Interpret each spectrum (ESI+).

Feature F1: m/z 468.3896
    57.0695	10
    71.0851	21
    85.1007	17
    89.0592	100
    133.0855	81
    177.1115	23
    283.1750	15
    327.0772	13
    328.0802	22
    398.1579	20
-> [M+NH4]+ of C24H50O7; a weak lead is Hexaethylene glycol monododecyl ether, CCCCCCCCCCCCOCCOCCOCCOCCOCCOCCO or something close to it. (p = 0.55). RT 11.0 min.
Possible structures for C24H50O7 [M+NH4]+ (probability): Hexaethylene glycol monododecyl ether, CCCCCCCCCCCCOCCOCCOCCOCCOCCOCCO (0.55); something else (0.45)
Assigned peaks: m/z 283.1750 C12H27O7+; m/z 85.1007 C6H13+; m/z 71.0851 C5H11+; m/z 57.0695 C4H9+

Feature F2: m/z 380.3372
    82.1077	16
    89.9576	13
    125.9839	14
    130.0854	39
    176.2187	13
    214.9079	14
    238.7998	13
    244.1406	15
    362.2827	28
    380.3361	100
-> The ion is C20H46NO5+. This scan alone may not settle the call. RT 10.9 min.

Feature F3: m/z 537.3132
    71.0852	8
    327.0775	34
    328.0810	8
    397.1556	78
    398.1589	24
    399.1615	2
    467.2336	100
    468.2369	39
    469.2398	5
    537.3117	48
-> [M+H]+ of C33H45O4P; a weak lead is tris[4-(2-methylbutan-2-yl)phenyl] phosphate, CCC(C)(C)c1ccc(OP(=O)(Oc2ccc(C(C)(C)CC)cc2)Oc2ccc(C(C)(C)CC)cc2)cc1 or something close to it. (p = 0.50). RT 11.7 min.
Possible structures for C33H45O4P [M+H]+ (probability): tris[4-(2-methylbutan-2-yl)phenyl] phosphate, CCC(C)(C)c1ccc(OP(=O)(Oc2ccc(C(C)(C)CC)cc2)Oc2ccc(C(C)(C)CC)cc2)cc1 (0.42); tris[2-(2-methylbutan-2-yl)phenyl] phosphate, CCC(C)(C)c1ccccc1OP(=O)(Oc1ccccc1C(C)(C)CC)Oc1ccccc1C(C)(C)CC (0.10); something else (0.48)
Assigned peaks: m/z 537.3117 C33H46O4P+ (precursor); m/z 467.2336 C28H36O4P+; m/z 397.1556 C23H26O4P+; m/z 327.0775 C18H16O4P+; m/z 71.0852 C5H11+

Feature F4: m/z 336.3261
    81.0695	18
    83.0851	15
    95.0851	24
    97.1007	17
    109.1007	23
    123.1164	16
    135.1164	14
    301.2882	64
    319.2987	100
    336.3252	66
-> The ion is C22H42NO+. (p = 0.99). RT 11.4 min.
Assigned peaks: m/z 336.3252 C22H42NO+ (precursor); m/z 319.2987 C22H39O+; m/z 301.2882 C22H37+; m/z 135.1164 C10H15+; m/z 123.1164 C9H15+; m/z 109.1007 C8H13+; m/z 97.1007 C7H13+; m/z 95.0851 C7H11+; m/z 83.0851 C6H11+; m/z 81.0695 C6H9+

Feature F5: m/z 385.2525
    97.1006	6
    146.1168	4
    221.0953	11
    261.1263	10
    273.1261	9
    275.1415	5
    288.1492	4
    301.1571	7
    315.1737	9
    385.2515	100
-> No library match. Tentative formulas, best first: C20H37N2O3S+ (score 0.08, explains 69%). Small ions: 146.1168 C7H16NO2+, 97.1006 C7H13+. RT 11.1 min.

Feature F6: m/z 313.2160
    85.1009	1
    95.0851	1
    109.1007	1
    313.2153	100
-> C21H29O2+; most likely C21H28O2 as [M+H]+. No structure assigned. (p = 0.75). RT 10.9 min.
Assigned peaks: m/z 313.2153 C21H29O2+ (precursor); m/z 109.1007 C8H13+; m/z 95.0851 C7H11+; m/z 85.1009 C6H13+

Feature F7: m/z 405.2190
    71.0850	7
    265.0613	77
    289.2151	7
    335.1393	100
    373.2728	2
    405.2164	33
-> C23H34O4P+; most likely C23H33O4P as [M+H]+. No structure assigned. Class: Organic phosphoric acids and derivatives. (p = 0.86). RT 11.3 min.
Possible structures for C23H33O4P [M+H]+ (probability): CCC(C)(C)c1ccc(OP(=O)(OC)Oc2ccc(C(C)(C)CC)cc2)cc1 (in silico) (0.17); something else (0.83)
Assigned peaks: m/z 405.2164 C23H34O4P+ (precursor); m/z 335.1393 C18H24O4P+; m/z 265.0613 C13H14O4P+; m/z 71.0850 C5H11+

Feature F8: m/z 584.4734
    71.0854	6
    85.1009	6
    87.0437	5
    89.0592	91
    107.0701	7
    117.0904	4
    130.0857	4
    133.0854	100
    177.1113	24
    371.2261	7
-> [M+NH4]+ of C30H62O9; a weak lead is CCCCCCCCCCCCCCOCCOCCOCCOCCOCCOCCOCCOCCO or something close to it. Class: Organooxygen compounds. (p = 0.58). RT 10.7 min.
Possible structures for C30H62O9 [M+NH4]+ (probability): CCCCCCCCCCCCCCOCCOCCOCCOCCOCCOCCOCCOCCO (0.58); something else (0.42)
Assigned peaks: m/z 371.2261 C16H35O9+; m/z 177.1113 C8H17O4+; m/z 133.0854 C6H13O3+; m/z 107.0701 C4H11O3+; m/z 89.0592 C4H9O2+; m/z 87.0437 C4H7O2+; m/z 85.1009 C6H13+; m/z 71.0854 C5H11+

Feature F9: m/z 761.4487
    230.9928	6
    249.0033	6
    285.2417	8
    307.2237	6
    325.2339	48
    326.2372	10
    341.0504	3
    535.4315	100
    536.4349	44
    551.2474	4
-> A weak lead: SQDG 28:0, C37H70O12S, [M+Na]+. (p = 0.69). RT 12.3 min.
Assigned peaks: m/z 535.4315 C31H60NaO5+; m/z 325.2339 C17H34NaO4+; m/z 307.2237 C17H32NaO3+; m/z 285.2417 C17H33O3+; m/z 249.0033 C6H10NaO7S+; m/z 230.9928 C6H8NaO6S+

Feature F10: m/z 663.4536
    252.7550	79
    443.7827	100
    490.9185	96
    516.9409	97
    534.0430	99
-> The ion is C42H64O4P+. This scan alone may not settle the call. RT 11.0 min.

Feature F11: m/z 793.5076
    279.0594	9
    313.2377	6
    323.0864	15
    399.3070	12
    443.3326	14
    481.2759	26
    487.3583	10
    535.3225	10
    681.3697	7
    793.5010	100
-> C42H74NaO12+; most likely C42H74O12 as [M+Na]+. No structure assigned. This scan alone may not settle the call. (p = 0.73). RT 11.4 min.
Assigned peaks: m/z 793.5010 C42H74NaO12+ (precursor); m/z 535.3225 C28H48NaO8+; m/z 487.3583 C25H52NaO7+; m/z 481.2759 C24H42NaO8+; m/z 443.3326 C23H48NaO6+; m/z 399.3070 C21H44NaO5+

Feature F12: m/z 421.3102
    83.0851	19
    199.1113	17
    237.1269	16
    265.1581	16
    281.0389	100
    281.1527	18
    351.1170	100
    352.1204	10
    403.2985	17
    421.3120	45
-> The ion is C29H41O2+. This scan alone may not settle the call. Some main peaks are unassigned, so the spectrum may be mixed. RT 10.8 min.

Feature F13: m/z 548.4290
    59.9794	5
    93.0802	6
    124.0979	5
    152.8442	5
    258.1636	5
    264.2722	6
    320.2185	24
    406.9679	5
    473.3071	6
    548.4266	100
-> The ion is C31H59NNaO5+. This scan alone may not settle the call. RT 12.5 min.

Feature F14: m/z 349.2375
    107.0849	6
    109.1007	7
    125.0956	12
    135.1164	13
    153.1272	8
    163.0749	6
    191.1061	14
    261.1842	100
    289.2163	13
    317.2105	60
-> C21H33O4+; most likely C21H32O4 as [M+H]+. No structure assigned. (p = 0.88). RT 10.6 min.
Assigned peaks: m/z 317.2105 C20H29O3+; m/z 261.1842 C17H25O2+; m/z 191.1061 C12H15O2+; m/z 163.0749 C10H11O2+; m/z 153.1272 C10H17O+; m/z 135.1164 C10H15+; m/z 125.0956 C8H13O+; m/z 109.1007 C8H13+; m/z 107.0849 C8H11+

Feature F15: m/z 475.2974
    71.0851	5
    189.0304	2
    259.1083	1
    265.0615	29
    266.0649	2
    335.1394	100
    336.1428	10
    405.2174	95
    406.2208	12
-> Tentative composition C28H44O4P+. Class: Organic phosphoric acids and derivatives. (p = 0.85). RT 11.3 min.
Assigned peaks: m/z 405.2174 C23H34O4P+; m/z 335.1394 C18H24O4P+; m/z 265.0615 C13H14O4P+; m/z 71.0851 C5H11+

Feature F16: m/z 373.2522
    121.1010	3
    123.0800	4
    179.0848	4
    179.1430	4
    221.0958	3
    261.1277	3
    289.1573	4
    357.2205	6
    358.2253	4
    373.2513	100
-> The ion is C27H33O+. This scan alone may not settle the call. (p = 0.90). RT 11.1 min.
Assigned peaks: m/z 373.2513 C27H33O+ (precursor); m/z 357.2205 C26H29O+; m/z 289.1573 C21H21O+; m/z 221.0958 C16H13O+; m/z 179.1430 C12H19O+; m/z 179.0848 C14H11+; m/z 123.0800 C8H11O+; m/z 121.1010 C9H13+

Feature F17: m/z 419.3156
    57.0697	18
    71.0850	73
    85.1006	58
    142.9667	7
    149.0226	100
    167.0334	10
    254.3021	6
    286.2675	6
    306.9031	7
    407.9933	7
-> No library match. Tentative formulas, best first: C26H43O4+ (score 0.82, explains 56%). The first would be C26H42O4 as [M+H]+. If C26H43O4+: peaks explained: 167.0334 C8H7O4+, 149.0226 C8H5O3+, 85.1006 C6H13+, 71.0850 C5H11+, 57.0697 C4H9+. RT 11.5 min.

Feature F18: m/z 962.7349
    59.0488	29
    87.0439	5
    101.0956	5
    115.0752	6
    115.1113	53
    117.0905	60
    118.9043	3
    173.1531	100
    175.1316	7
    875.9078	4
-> Tentative composition C49H104NO16+. (p = 0.50). RT 11.1 min.
Possible structures for C49H100O16 [M+NH4]+ (probability): CCCCOCC(C)OCC(C)OCC(C)OCC(C)OCC(C)OCC(C)OCC(C)OCC(C)OCC(C)OCC(C)OCC(C)OCC(C)OCC(C)OCC(C)OCC(C)O (in silico) (0.13); something else (0.87)
Assigned peaks: m/z 175.1316 C9H19O3+; m/z 173.1531 C10H21O2+; m/z 117.0905 C6H13O2+; m/z 115.1113 C7H15O+; m/z 115.0752 C6H11O2+; m/z 101.0956 C6H13O+; m/z 87.0439 C4H7O2+; m/z 59.0488 C3H7O+

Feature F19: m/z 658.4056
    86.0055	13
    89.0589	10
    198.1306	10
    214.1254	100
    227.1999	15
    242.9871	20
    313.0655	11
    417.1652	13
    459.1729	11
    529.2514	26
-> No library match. No confident formula. Small ions: 89.0589 C4H9O2+. RT 12.1 min.

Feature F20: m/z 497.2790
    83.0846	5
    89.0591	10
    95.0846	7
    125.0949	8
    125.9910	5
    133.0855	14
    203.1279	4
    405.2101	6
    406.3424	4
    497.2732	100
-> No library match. No confident formula. Small ions: 133.0855 C6H13O3+, 95.0846 C7H11+, 89.0591 C4H9O2+. Often a marker: 133.0855 (polyethylene glycol unit), 89.0591 (polyethylene glycol unit); isomers are possible. RT 11.3 min.

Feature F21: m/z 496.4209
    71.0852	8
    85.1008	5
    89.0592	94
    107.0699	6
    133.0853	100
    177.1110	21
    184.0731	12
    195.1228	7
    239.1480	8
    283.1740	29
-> C26H58NO7+; most likely C26H54O7 as [M+NH4]+. No structure assigned. (p = 0.89). RT 10.7 min.
Possible structures for C26H54O7 [M+NH4]+ (probability): 3,6,9,12,15,18-Hexaoxadotriacontan-1-ol, CCCCCCCCCCCCCCOCCOCCOCCOCCOCCOCCO (0.30); CCCCCCCCCCCCC(C)OCCOCCOCCOCCOCCOCCO (in silico) (0.07); something else (0.63)
Assigned peaks: m/z 283.1740 C12H27O7+; m/z 239.1480 C10H23O6+; m/z 195.1228 C8H19O5+; m/z 107.0699 C4H11O3+; m/z 85.1008 C6H13+; m/z 71.0852 C5H11+

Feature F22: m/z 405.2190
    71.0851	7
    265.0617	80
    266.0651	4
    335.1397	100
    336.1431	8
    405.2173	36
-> C23H34O4P+; most likely C23H33O4P as [M+H]+. No structure assigned. Class: Organic phosphoric acids and derivatives. (p = 0.87). RT 10.6 min.
Possible structures for C23H33O4P [M+H]+ (probability): CCC(C)(C)c1ccc(OP(=O)(OC)Oc2ccc(C(C)(C)CC)cc2)cc1 (in silico) (0.17); something else (0.83)
Assigned peaks: m/z 405.2173 C23H34O4P+ (precursor); m/z 335.1397 C18H24O4P+; m/z 265.0617 C13H14O4P+; m/z 71.0851 C5H11+

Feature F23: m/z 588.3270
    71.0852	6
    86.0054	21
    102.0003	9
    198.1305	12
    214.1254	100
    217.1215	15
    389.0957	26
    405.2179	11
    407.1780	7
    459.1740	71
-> Tentative composition C31H46N3O8+. This scan alone may not settle the call. Some main peaks are unassigned, so the spectrum may be mixed. RT 11.2 min.

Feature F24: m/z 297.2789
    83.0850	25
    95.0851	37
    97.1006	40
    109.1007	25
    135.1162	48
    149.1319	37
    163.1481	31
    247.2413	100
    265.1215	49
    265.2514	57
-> C19H37O2+; most likely C19H36O2 as [M+H]+. No structure assigned. (p = 0.82). RT 10.6 min.
Assigned peaks: m/z 265.2514 C18H33O+; m/z 247.2413 C18H31+; m/z 163.1481 C12H19+; m/z 149.1319 C11H17+; m/z 135.1162 C10H15+; m/z 109.1007 C8H13+; m/z 97.1006 C7H13+; m/z 95.0851 C7H11+; m/z 83.0850 C6H11+

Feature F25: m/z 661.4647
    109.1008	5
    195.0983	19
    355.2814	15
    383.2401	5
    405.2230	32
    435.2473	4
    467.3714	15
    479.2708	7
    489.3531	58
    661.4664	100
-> Tentative composition C37H66NaO8+. RT 11.7 min.
Assigned peaks: m/z 661.4664 C37H66NaO8+ (precursor); m/z 489.3531 C28H50NaO5+; m/z 467.3714 C28H51O5+; m/z 405.2230 C21H34NaO6+; m/z 355.2814 C19H40NaO4+; m/z 195.0983 C9H16NaO3+; m/z 109.1008 C8H13+

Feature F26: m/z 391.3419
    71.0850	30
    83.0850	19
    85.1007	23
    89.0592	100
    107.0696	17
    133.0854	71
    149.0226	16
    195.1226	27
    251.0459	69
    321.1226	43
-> C22H47O5+; most likely C22H46O5 as [M+H]+. No structure assigned. (p = 0.80). RT 10.7 min.
Possible structures for C22H46O5 [M+H]+ (probability): 2-[2-[2-(2-tetradecoxyethoxy)ethoxy]ethoxy]ethanol, CCCCCCCCCCCCCCOCCOCCOCCOCCO (0.44); something else (0.56)
Assigned peaks: m/z 195.1226 C8H19O5+; m/z 107.0696 C4H11O3+; m/z 85.1007 C6H13+; m/z 83.0850 C6H11+; m/z 71.0850 C5H11+

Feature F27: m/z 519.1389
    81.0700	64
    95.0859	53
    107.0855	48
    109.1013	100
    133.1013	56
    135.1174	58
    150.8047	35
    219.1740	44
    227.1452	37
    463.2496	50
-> Likely siloxane background ion. This scan alone may not settle the call. (p = 0.93). RT 10.7 min.

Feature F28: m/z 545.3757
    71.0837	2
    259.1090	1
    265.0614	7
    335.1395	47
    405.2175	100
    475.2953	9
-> C33H54O4P+; most likely C33H53O4P as [M+H]+. No structure assigned. (p = 0.85). RT 12.2 min.
Possible structures for C33H53O4P [M+H]+ (probability): CCC(C)(C)c1ccc(OP(=O)(OC)Oc2ccc(C(C)(C)CC)cc2C(C)(C)CC)c(C(C)(C)CC)c1 (in silico) (0.17); something else (0.83)
Assigned peaks: m/z 475.2953 C28H44O4P+; m/z 405.2175 C23H34O4P+; m/z 335.1395 C18H24O4P+; m/z 265.0614 C13H14O4P+

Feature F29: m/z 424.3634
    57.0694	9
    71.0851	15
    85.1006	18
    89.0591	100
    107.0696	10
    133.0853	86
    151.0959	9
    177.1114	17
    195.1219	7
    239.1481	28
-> Likely Laureth-5, CCCCCCCCCCCCOCCOCCOCCOCCOCCO or a close isomer (C22H46O6, [M+NH4]+). Class: Organooxygen compounds. (p = 0.81). RT 10.9 min.
Possible structures for C22H46O6 [M+NH4]+ (probability): Laureth-5, CCCCCCCCCCCCOCCOCCOCCOCCOCCO (0.81); something else (0.19)
Assigned peaks: m/z 239.1481 C10H23O6+; m/z 195.1219 C8H19O5+; m/z 151.0959 C6H15O4+; m/z 107.0696 C4H11O3+; m/z 85.1006 C6H13+; m/z 71.0851 C5H11+; m/z 57.0694 C4H9+

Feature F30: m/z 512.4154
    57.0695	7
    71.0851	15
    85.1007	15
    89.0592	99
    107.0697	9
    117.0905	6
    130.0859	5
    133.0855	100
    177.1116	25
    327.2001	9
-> [M+NH4]+ of C26H54O8; a weak lead is Dodecylheptaglycol, CCCCCCCCCCCCOCCOCCOCCOCCOCCOCCOCCO or something close to it. Class: Organooxygen compounds. (p = 0.69). RT 11.0 min.
Possible structures for C26H54O8 [M+NH4]+ (probability): Dodecylheptaglycol, CCCCCCCCCCCCOCCOCCOCCOCCOCCOCCOCCO (0.69); something else (0.31)
Assigned peaks: m/z 327.2001 C14H31O8+; m/z 177.1116 C8H17O4+; m/z 133.0855 C6H13O3+; m/z 117.0905 C6H13O2+; m/z 107.0697 C4H11O3+; m/z 89.0592 C4H9O2+; m/z 85.1007 C6H13+; m/z 71.0851 C5H11+; m/z 57.0695 C4H9+

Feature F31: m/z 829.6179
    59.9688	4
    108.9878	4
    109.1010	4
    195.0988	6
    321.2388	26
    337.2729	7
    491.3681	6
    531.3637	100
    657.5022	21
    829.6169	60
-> Tentative composition C48H86NaO9+. RT 11.8 min.
Assigned peaks: m/z 829.6169 C48H86NaO9+ (precursor); m/z 657.5022 C39H70NaO6+; m/z 531.3637 C30H52NaO6+; m/z 491.3681 C28H52NaO5+; m/z 337.2729 C21H37O3+; m/z 321.2388 C18H34NaO3+; m/z 195.0988 C9H16NaO3+; m/z 109.1010 C8H13+

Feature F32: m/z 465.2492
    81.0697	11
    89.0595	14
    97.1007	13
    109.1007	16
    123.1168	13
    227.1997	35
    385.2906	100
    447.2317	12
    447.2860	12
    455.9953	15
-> Tentative composition C20H42NaO8S+. (p = 0.68). RT 10.8 min.
Assigned peaks: m/z 385.2906 C20H42NaO5+; m/z 227.1997 C14H27O2+; m/z 123.1168 C9H15+; m/z 109.1007 C8H13+; m/z 97.1007 C7H13+; m/z 89.0595 C4H9O2+; m/z 81.0697 C6H9+

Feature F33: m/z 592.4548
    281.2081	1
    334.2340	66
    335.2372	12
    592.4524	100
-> C33H63NNaO6+; most likely C33H63NO6 as [M+Na]+. No structure assigned. Class: Carboxylic acids and derivatives. (p = 0.90). RT 12.0 min.
Possible structures for C33H63NO6 [M+Na]+ (probability): CC(C)CCCCCCCCCCC(CC(=O)NCC(=O)O)OC(=O)CC(O)CCCCCCCCCC(C)C (in silico) (0.12); COC(=O)CNC(=O)CC(CCCCCCCCCC(C)C)OC(=O)CC(O)CCCCCCCCCC(C)C (in silico) (0.05); something else (0.83)
Assigned peaks: m/z 592.4524 C33H63NNaO6+ (precursor); m/z 334.2340 C18H33NNaO3+

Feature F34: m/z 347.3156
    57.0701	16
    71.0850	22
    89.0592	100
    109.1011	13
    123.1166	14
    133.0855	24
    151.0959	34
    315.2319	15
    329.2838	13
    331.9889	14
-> [M+H]+ of C20H42O4; a weak lead is 2-[2-(2-tetradecoxyethoxy)ethoxy]ethanol, CCCCCCCCCCCCCCOCCOCCOCCO or something close to it. (p = 0.63). RT 10.7 min.
Possible structures for C20H42O4 [M+H]+ (probability): 2-[2-(2-tetradecoxyethoxy)ethoxy]ethanol, CCCCCCCCCCCCCCOCCOCCOCCO (0.63); 2-[2-(2-tetradecan-7-yloxyethoxy)ethoxy]ethanol, CCCCCCCC(CCCCCC)OCCOCCOCCO (0.03); something else (0.34)
Assigned peaks: m/z 151.0959 C6H15O4+; m/z 123.1166 C9H15+; m/z 109.1011 C8H13+; m/z 71.0850 C5H11+; m/z 57.0701 C4H9+

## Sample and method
Source given for the study: environmental samples
MS platform: LTQ Orbitrap Elite
Preparation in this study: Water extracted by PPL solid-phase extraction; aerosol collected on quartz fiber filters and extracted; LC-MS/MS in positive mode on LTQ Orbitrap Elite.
Sample: material: seawater or river water; extract: PPL solid-phase extraction; latitude and longitude as deposited: 32.87 N, 117.26 W; method: LC-MS/MS positive mode, LTQ Orbitrap Elite; setting: surf zone
Title: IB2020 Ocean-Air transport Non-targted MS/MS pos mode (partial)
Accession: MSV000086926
